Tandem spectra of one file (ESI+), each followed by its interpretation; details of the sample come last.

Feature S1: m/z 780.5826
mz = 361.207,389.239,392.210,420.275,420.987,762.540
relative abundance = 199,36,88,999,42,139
assignment = -,-,-,C25H41O3P+•,-,-
Assignment: Ion formula C45H83NO7P+; adduct and structure open. Likely class: Glycerophospholipids. A better scan would help confirm this. Estimated probability 0.96. tR 61.1 min.

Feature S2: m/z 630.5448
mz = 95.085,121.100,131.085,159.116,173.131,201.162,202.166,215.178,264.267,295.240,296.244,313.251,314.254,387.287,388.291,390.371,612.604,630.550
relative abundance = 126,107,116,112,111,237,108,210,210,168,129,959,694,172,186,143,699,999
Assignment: Fragments with one fitting formula: 173.131 C13H17+, 159.116 C12H15+, 131.085 C10H11+, 121.100 C9H13+, 95.085 C7H11+. No formula scored well. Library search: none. tR 61.2 min.

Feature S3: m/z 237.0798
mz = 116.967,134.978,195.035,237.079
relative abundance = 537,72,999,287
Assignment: Probably not a sample metabolite as such: calcium adduct ion, CaC8H21O3S+. Estimated probability 0.93. tR 61.2 min.

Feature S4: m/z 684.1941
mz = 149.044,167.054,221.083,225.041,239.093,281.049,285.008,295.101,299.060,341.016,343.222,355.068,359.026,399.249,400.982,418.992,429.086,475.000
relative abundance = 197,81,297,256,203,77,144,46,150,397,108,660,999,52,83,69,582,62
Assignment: Reads as siloxane background ion. Estimated probability 0.95. tR 61.2 min.

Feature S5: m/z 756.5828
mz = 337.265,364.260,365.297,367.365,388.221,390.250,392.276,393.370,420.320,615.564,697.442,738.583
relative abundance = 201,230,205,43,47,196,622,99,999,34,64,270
assignment = -,-,-,-,C19H35NO5P+,-,C23H38NO4+,C26H49O2+,C22H47NO4P+,-,-,-
Assignment: Tentative composition C43H83NO7P+. Estimated probability 0.79. tR 61.2 min.

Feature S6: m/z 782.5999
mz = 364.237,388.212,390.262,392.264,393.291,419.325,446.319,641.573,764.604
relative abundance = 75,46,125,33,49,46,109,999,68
assignment = -,-,C23H36NO4+,-,-,C23H48O4P+,-,-,-
Assignment: Ion C45H85NO7P+, likely [M+H]+ of C45H84NO7P; structure open. Estimated probability 0.73. tR 61.4 min.

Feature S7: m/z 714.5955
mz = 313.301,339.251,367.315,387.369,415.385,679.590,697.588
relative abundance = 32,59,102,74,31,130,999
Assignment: Tentative composition C45H80NO5+. A better scan would help confirm this. Some main peaks are unassigned, so the spectrum may be mixed. tR 61.4 min.

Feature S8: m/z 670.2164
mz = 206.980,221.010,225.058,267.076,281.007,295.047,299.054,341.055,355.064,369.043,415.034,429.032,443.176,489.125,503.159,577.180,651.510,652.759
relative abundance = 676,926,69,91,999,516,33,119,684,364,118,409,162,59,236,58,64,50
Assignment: Reads as siloxane background ion. A better scan would help confirm this. Estimated probability 0.93. tR 61.5 min.

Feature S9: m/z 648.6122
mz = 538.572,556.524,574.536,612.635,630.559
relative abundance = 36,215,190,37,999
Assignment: Reads as inorganic or metal-containing ion. Estimated probability 0.65. tR 61.5 min.

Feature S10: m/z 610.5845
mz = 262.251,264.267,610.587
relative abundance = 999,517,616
assignment = C18H32N+,C18H34N+,C42H76NO+ (precursor)
Assignment: Tentative composition C42H76NO+. Estimated probability 0.60. tR 61.5 min.

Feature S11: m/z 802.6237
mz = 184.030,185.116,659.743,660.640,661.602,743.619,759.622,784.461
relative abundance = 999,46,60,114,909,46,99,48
assignment = -,C10H17O3+,-,-,-,-,C44H88O7P+ (HNCO lost),-
Assignment: Ion C45H89NO8P+, likely [M+H]+ of C45H88NO8P; structure open. Estimated probability 0.81. tR 61.5 min.

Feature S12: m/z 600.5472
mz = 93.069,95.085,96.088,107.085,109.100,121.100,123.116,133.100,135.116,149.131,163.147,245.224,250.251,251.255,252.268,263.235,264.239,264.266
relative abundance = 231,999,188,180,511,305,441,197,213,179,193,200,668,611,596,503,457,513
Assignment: Fragments with one fitting formula: 163.147 C12H19+, 149.131 C11H17+, 135.116 C10H15+, 133.100 C10H13+, 123.116 C9H15+, 121.100 C9H13+, 109.100 C8H13+, 107.085 C8H11+, 95.085 C7H11+, 93.069 C7H9+. No formula scored well. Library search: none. tR 61.6 min.

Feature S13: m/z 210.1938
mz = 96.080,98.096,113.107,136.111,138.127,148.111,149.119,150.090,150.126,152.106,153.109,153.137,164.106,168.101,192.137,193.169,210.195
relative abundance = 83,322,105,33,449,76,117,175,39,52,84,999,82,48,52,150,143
assignment = C6H10N+,C6H12N+,C6H13N2+ (C6H11N lost),-,C9H16N+ (C3H8N2 lost),-,C10H15N+•,-,-,-,-,C9H17N2+ (C3H7N lost),-,-,-,C12H21N2+ (NH3 lost),C12H24N3+ (precursor)
Assignment: Ion C12H24N3+, likely [M+H]+ of C12H23N3; structure open. Estimated probability 0.85. tR 61.7 min.

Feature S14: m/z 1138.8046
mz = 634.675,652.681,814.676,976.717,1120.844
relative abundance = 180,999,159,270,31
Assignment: Tentative composition C60H116NO18+. A better scan would help confirm this. tR 61.8 min.

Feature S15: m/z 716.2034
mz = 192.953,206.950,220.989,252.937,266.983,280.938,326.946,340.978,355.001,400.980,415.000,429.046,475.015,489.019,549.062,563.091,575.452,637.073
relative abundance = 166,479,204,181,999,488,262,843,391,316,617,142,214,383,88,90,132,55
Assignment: Reads as siloxane background ion. A better scan would help confirm this. Estimated probability 0.93. tR 61.8 min.

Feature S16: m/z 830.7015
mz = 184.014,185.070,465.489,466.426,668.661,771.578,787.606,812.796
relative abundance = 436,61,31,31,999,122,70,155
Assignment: Tentative composition C48H96NO9+. A better scan would help confirm this. Estimated probability 0.85. tR 61.9 min.

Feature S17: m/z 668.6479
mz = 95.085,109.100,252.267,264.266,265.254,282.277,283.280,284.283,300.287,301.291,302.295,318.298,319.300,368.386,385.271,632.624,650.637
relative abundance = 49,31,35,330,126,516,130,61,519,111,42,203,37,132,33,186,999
assignment = C7H11+,-,-,C18H34N+,-,C18H36NO+,-,-,C18H38NO2+,-,-,C18H40NO3+,-,C24H50NO+,-,-,-
Assignment: Ion formula C42H86NO4+; adduct and structure open. Likely class: Sphingolipids. Estimated probability 1.00. tR 62.0 min.

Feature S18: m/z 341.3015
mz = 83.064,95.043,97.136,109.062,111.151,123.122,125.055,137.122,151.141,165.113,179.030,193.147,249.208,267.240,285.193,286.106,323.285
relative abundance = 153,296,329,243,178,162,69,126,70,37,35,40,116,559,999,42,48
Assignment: Ion formula C21H41O3+; adduct and structure open. A better scan would help confirm this. Some main peaks are unassigned, so the spectrum may be mixed. tR 62.0 min.

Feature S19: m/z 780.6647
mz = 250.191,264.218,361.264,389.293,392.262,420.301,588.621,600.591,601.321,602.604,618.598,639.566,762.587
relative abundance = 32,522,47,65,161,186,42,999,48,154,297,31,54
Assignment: Tentative composition C47H90NO7+. Another ion of the same compound would help confirm this. tR 62.1 min.

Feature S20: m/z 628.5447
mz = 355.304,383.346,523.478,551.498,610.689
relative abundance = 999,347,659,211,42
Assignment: Ion formula C37H74NO6+; adduct and structure open. A better scan would help confirm this. tR 62.2 min.

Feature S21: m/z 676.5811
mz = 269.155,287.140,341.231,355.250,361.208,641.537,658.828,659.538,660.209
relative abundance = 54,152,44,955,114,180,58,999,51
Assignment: Ion formula C42H78NO5+; adduct and structure open. A better scan would help confirm this. Some main peaks are unassigned, so the spectrum may be mixed. tR 62.2 min.

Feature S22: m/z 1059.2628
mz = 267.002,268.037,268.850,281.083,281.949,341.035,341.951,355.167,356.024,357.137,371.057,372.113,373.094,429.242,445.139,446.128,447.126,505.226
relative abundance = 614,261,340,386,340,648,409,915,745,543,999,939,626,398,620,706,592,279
assignment = -,-,-,C8H18NaO9+,-,-,-,C25H23O2+,-,C13H25O11+,C13H16NaO11+,C27H16O2+•,-,-,C28H22NaO4+,C33H18O2+•,C22H23O10+,C23H37O12+
Assignment: Tentative composition C50H52NaO24+. Estimated probability 0.56. tR 62.3 min.

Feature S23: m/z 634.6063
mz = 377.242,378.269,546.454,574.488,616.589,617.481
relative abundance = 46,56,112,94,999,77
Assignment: Tentative composition C41H80NO3+. A better scan would help confirm this. tR 62.3 min.

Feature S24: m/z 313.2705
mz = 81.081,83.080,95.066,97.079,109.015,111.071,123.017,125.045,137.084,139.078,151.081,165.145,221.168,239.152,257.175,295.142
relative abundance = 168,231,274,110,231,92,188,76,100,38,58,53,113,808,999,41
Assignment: Ion formula C19H37O3+; adduct and structure open. A better scan would help confirm this. Some main peaks are unassigned, so the spectrum may be mixed. tR 62.4 min.

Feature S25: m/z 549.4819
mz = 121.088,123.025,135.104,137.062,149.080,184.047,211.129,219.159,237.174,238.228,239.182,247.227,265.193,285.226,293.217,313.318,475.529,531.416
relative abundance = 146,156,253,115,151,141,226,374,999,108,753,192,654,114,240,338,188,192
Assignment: Ion formula C35H65O4+; adduct and structure open. A better scan would help confirm this. tR 62.6 min.

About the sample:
Organism or sample type: Mus musculus
Strain: C57BL/6J
Material: lung
Method: LC-MS/MS lipidomics, HSS T3 column, Velos Orbitrap, positive mode
Data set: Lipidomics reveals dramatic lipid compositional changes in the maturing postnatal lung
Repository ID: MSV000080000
